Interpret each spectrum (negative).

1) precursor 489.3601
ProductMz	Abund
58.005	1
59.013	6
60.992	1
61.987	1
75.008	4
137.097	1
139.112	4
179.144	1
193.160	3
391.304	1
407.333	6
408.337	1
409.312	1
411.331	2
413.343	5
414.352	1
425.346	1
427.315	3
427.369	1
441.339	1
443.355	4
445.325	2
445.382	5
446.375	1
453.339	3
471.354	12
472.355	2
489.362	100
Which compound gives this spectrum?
Ion formula probably C30H49O5-. Energy setting: 27.5.

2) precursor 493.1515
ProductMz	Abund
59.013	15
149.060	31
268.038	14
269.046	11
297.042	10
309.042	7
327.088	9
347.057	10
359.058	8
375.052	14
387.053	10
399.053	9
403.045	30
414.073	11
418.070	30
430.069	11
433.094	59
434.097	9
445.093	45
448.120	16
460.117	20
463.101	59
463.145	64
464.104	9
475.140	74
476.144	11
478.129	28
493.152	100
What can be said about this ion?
C27H25O9-; most likely C27H26O9 as [M-H]-. No structure assigned. Energy setting: 27.5.
Annotated peaks: 493.152: C27H25O9- precursor | 478.129: C26H22O9-• | 475.140: C27H23O8- (H2O lost) | 460.117: C26H20O8-• | 445.093: C25H17O8- (C2H8O lost) | 433.094: C24H17O8- (C3H8O lost) | 418.070: C23H14O8-• | 375.052: C21H11O7- | 347.057: C20H11O6- | 327.088: C18H15O6- | 309.042: C17H9O6- | 269.046: C15H9O5- | 268.038: C15H8O5-• | 149.060: C9H9O2-

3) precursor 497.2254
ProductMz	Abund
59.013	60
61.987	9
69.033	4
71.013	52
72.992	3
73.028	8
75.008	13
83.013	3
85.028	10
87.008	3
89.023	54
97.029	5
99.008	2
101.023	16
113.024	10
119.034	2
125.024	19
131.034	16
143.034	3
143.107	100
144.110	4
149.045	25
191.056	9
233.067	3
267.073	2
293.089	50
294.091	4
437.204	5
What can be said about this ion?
Ranked ion formulas (unconfirmed): C22H33N4O9-, score 0.14. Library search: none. Energy setting: 27.5.

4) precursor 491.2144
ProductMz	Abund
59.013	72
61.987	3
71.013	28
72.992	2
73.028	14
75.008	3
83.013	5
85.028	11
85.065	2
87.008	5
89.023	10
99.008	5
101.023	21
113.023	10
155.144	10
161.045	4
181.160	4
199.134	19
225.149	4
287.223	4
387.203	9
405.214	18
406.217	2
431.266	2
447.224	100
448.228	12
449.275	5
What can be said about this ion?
Precursor loses CO2 to 447.224, C3H2O3 to 405.214. Ranked ion formulas (unconfirmed): C23H31N4O8-, score 0.12. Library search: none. Energy setting: 27.5.

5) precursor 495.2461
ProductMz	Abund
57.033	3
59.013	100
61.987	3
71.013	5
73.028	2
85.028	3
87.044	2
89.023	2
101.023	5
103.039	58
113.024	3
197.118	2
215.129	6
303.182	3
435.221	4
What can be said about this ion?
Ranked ion formulas (unconfirmed): C23H35N4O8-, score 0.13. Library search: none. Energy setting: 27.5.

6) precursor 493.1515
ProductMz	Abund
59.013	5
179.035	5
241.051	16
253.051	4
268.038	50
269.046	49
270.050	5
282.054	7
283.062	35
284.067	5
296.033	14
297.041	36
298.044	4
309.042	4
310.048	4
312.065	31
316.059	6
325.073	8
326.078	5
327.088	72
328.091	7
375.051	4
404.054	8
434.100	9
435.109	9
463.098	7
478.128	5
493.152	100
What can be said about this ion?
C27H25O9-; most likely C27H26O9 as [M-H]-. No structure assigned. Energy setting: 27.5.
Annotated peaks: 493.152: C27H25O9- precursor | 435.109: C24H19O8- (C3H6O lost) | 434.100: C24H18O8-• | 404.054: C22H12O8-• | 375.051: C21H11O7- | 327.088: C18H15O6- | 325.073: C18H13O6- | 312.065: C17H12O6-• | 309.042: C17H9O6- | 297.041: C16H9O6- | 283.062: C16H11O5- | 269.046: C15H9O5- | 268.038: C15H8O5-• | 253.051: C15H9O4- | 241.051: C14H9O4- | 179.035: C9H7O4-

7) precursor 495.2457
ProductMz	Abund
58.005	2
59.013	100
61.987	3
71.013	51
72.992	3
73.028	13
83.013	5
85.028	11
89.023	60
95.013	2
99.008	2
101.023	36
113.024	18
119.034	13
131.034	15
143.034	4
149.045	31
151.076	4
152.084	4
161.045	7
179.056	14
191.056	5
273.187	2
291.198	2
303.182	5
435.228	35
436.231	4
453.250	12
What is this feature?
Ranked ion formulas (unconfirmed): C23H35N4O8-, score 0.14. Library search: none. Energy setting: 27.5.

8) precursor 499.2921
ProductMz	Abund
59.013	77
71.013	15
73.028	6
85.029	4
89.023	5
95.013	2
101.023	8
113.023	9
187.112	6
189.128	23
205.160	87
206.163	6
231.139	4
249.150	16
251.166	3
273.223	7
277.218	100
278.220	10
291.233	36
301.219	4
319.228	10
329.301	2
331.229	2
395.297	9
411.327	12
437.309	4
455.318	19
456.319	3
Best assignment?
Ranked ion formulas (unconfirmed): C27H39N4O5-, score 0.22. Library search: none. Energy setting: 27.5.

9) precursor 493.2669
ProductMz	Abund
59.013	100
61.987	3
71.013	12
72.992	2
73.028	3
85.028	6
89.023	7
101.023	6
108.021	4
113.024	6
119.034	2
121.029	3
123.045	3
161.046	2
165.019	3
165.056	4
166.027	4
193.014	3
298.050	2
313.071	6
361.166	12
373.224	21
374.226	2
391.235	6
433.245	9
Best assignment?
Ranked ion formulas (unconfirmed): C24H37N4O7-, score 0.12. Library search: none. Energy setting: 27.5.

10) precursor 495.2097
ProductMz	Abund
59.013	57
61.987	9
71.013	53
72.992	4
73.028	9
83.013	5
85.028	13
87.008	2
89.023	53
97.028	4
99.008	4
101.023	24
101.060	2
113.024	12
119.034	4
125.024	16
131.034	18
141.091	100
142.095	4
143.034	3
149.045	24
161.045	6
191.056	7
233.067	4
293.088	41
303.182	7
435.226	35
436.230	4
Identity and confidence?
Ranked ion formulas (unconfirmed): C22H31N4O9-, score 0.14. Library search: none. Energy setting: 27.5.

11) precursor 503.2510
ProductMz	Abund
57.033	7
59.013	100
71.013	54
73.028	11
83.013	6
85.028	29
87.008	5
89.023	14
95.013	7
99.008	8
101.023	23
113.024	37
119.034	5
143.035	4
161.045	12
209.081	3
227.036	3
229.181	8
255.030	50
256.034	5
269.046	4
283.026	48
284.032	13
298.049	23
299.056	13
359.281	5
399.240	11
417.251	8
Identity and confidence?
Ranked ion formulas (unconfirmed): C25H35N4O7-, score 0.09. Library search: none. Energy setting: 27.5.

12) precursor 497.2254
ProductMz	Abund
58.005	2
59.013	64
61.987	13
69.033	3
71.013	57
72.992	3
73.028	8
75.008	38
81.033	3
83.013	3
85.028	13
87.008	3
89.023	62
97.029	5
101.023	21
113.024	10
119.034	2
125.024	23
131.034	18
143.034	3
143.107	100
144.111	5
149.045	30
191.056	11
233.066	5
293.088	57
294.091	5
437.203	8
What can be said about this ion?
Ranked ion formulas (unconfirmed): C22H33N4O9-, score 0.14. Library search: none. Energy setting: 27.5.

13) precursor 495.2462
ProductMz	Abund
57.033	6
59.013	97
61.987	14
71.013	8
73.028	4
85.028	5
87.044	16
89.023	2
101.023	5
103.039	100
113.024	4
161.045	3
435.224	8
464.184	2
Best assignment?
Ranked ion formulas (unconfirmed): C23H35N4O8-, score 0.11. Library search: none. Energy setting: 27.5.

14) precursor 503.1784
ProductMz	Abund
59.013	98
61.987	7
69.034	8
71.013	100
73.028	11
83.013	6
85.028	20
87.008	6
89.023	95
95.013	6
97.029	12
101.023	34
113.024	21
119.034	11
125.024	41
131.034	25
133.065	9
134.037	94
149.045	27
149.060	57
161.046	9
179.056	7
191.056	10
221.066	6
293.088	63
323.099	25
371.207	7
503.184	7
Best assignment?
Ranked ion formulas (unconfirmed): C23H27N4O9-, score 0.14. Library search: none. Energy setting: 27.5.

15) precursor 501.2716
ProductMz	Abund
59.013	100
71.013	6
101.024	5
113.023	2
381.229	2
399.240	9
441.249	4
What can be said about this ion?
Ranked ion formulas (unconfirmed): C26H37N4O6-, score 0.19. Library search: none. Energy setting: 27.5.

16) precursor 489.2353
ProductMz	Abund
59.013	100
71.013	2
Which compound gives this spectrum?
Ranked ion formulas (unconfirmed): C24H33N4O7-, score 0.15. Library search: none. Energy setting: 27.5.

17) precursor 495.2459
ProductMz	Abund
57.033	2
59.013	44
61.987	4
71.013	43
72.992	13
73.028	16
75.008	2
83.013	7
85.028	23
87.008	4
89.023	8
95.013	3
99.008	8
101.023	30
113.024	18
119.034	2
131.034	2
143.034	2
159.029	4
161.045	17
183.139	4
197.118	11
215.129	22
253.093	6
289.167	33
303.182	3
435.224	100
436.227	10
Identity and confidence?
Precursor loses C2H4O2 to 435.224. Ranked ion formulas (unconfirmed): C23H35N4O8-, score 0.15. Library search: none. Energy setting: 27.5.

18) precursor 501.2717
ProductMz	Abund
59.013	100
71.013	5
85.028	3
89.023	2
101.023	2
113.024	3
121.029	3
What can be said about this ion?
Ranked ion formulas (unconfirmed): C26H37N4O6-, score 0.16. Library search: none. Energy setting: 27.5.

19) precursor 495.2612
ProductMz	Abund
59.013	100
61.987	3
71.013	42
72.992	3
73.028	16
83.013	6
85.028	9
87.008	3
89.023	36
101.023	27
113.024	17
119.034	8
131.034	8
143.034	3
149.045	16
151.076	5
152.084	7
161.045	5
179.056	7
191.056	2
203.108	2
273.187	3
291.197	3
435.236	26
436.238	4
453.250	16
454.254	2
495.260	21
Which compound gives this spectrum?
Ranked ion formulas (unconfirmed): C27H35N4O5-, score 0.14. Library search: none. Energy setting: 27.5.

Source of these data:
Source given for the study: Lespedeza thunbergii subsp. Formosa
Acquired on: Q Exactive
Data set: Reference metabolome of Lespedeza thunbergii subsp. Formosa, several tissues, redundant spectra removed
